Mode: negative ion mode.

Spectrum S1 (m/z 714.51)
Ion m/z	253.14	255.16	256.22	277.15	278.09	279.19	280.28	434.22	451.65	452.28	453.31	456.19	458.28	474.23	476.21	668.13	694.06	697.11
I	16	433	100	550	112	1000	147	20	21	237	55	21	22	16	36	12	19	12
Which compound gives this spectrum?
Ion formula probably C39H73NO8P-. This spectrum alone may not be enough to confirm it. Eluted at 66.4 min. CE 35.

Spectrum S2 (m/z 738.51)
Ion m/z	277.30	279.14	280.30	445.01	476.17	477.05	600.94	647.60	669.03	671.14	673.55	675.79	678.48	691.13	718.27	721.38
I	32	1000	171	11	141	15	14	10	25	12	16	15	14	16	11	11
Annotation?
Ion formula probably C41H73NO8P-. This spectrum alone may not be enough to confirm it. Eluted at 66.6 min. CE 35.

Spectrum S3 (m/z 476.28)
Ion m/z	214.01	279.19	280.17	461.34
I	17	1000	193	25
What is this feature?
Ion formula probably C23H43NO7P-. This spectrum alone may not be enough to confirm it. Eluted at 66.8 min. CE 35.

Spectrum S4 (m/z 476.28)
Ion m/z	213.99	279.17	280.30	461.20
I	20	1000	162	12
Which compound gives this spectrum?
Ion formula probably C23H43NO7P-. This spectrum alone may not be enough to confirm it. Eluted at 66.9 min. CE 35.

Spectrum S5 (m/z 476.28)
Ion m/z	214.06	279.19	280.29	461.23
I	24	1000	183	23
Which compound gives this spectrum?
Ion formula probably C23H43NO7P-. This spectrum alone may not be enough to confirm it. Eluted at 67.0 min. CE 35.

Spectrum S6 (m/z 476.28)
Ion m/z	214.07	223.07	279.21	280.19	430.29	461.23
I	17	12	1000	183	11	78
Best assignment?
Ion formula probably C23H43NO7P-. This spectrum alone may not be enough to confirm it. Eluted at 67.1 min. CE 35.

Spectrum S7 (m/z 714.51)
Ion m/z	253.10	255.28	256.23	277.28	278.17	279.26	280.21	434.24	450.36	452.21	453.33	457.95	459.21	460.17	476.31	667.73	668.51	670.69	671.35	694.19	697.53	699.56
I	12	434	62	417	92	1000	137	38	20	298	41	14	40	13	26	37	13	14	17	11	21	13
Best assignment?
Ion formula probably C39H73NO8P-. This spectrum alone may not be enough to confirm it. Eluted at 67.3 min. CE 35.

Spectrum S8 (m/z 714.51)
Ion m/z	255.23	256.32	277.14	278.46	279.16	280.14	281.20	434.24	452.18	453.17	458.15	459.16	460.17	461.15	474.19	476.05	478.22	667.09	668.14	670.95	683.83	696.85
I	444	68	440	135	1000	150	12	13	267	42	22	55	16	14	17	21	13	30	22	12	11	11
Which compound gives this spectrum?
Ion formula probably C39H73NO8P-. This spectrum alone may not be enough to confirm it. Eluted at 67.5 min. CE 35.

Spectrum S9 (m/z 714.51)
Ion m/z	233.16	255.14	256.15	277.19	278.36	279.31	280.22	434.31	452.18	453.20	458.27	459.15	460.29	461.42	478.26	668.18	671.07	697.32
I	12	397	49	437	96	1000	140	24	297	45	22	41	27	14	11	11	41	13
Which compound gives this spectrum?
Ion formula probably C39H73NO8P-. This spectrum alone may not be enough to confirm it. Eluted at 67.5 min. CE 35.

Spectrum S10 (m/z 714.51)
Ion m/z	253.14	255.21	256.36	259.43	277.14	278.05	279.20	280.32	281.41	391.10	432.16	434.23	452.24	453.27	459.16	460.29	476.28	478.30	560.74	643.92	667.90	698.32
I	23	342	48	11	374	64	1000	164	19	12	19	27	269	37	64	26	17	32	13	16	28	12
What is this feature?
Ion formula probably C39H73NO8P-. This spectrum alone may not be enough to confirm it. Eluted at 67.9 min. CE 35.

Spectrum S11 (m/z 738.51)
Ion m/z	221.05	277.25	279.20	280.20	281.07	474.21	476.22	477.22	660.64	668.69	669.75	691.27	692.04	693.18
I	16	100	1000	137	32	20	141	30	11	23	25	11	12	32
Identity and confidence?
Ion formula probably C41H73NO8P-. This spectrum alone may not be enough to confirm it. Eluted at 68.2 min. CE 35.

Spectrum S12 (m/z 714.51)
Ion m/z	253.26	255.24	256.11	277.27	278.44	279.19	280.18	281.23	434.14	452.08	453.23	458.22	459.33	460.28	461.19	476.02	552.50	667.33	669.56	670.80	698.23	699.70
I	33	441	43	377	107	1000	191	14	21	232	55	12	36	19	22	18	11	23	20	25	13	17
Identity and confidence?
Ion formula probably C39H73NO8P-. This spectrum alone may not be enough to confirm it. Eluted at 68.4 min. CE 35.

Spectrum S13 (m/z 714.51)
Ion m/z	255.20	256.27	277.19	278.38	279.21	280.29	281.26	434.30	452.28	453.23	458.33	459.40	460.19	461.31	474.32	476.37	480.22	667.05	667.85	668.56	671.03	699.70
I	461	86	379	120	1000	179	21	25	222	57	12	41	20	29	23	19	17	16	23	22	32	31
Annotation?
Ion formula probably C39H73NO8P-. This spectrum alone may not be enough to confirm it. Eluted at 68.5 min. CE 35.

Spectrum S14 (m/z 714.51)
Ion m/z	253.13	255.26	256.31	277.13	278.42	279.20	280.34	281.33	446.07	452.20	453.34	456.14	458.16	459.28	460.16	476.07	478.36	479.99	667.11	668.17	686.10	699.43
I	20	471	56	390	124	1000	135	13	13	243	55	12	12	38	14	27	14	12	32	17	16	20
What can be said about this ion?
Ion formula probably C39H73NO8P-. This spectrum alone may not be enough to confirm it. Eluted at 68.5 min. CE 35.

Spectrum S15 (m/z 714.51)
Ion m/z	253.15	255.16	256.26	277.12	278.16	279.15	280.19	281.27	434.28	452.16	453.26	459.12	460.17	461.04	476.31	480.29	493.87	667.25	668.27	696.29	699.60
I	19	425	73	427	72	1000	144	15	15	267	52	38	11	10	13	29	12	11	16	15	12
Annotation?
Ion formula probably C39H73NO8P-. This spectrum alone may not be enough to confirm it. Eluted at 68.6 min. CE 35.
